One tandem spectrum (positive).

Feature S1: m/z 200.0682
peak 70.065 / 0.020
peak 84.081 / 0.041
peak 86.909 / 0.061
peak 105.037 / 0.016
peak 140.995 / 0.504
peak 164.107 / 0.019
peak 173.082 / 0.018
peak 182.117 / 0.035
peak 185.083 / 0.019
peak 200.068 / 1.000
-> Ranked ion formulas (unconfirmed): C5H15NO5P+ (score 0.34, explains 49%). Neutral losses: C3H9N to 140.995. Energy setting: 30.
